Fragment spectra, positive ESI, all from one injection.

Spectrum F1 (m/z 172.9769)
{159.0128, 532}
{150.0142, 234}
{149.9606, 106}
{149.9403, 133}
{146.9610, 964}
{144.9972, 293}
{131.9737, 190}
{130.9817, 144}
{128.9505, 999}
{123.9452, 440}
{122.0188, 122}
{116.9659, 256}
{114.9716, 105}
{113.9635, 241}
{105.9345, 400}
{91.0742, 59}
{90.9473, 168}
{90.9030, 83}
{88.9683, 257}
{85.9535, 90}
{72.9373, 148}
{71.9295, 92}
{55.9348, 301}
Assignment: Reads as inorganic or metal-containing ion. (p = 0.80). Retention time: 21 s.

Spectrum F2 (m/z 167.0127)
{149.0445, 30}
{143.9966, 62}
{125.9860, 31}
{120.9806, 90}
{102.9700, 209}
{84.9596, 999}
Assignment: Probably not a sample metabolite as such: calcium adduct ion, CaC5H7N2O2+. (p = 0.89). Retention time: 159 s.

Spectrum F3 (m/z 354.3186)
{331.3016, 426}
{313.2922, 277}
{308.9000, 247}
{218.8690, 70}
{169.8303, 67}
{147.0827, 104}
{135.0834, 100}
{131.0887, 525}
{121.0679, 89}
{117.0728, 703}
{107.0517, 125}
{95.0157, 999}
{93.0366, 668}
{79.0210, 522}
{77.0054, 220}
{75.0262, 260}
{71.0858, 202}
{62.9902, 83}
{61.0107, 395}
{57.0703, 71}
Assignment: No confident match or formula. Retention time: 418 s.

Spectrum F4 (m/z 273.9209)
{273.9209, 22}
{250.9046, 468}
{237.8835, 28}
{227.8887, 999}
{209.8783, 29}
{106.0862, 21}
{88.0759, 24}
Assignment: Reads as inorganic or metal-containing ion. (p = 0.65). Retention time: 612 s.

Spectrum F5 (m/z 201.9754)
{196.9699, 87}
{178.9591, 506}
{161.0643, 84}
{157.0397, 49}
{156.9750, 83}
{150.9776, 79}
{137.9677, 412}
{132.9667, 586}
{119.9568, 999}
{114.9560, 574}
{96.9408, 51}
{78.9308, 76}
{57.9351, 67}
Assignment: Reads as inorganic or metal-containing ion. (p = 0.80). Retention time: 616 s.

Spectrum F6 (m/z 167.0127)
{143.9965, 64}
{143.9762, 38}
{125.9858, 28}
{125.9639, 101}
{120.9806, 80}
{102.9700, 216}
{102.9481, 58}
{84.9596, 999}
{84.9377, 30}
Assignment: Reads as inorganic or metal-containing ion. (p = 0.80). Retention time: 627 s.

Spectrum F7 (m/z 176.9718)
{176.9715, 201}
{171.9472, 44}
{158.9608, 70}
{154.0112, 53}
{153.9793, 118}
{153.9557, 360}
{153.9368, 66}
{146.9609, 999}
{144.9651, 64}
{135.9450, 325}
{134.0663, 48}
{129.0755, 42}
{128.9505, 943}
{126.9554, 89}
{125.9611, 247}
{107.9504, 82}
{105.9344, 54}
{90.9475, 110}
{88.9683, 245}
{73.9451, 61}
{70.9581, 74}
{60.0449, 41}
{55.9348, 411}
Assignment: Reads as inorganic or metal-containing ion. (p = 0.80). Retention time: 629 s.

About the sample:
MS platform: Q Exactive
Run details: material: drug tablet or capsule; drug class: macrolide; extract: methanol-water (1:1); method: C18 reverse phase, positive ESI, Q Exactive
Project: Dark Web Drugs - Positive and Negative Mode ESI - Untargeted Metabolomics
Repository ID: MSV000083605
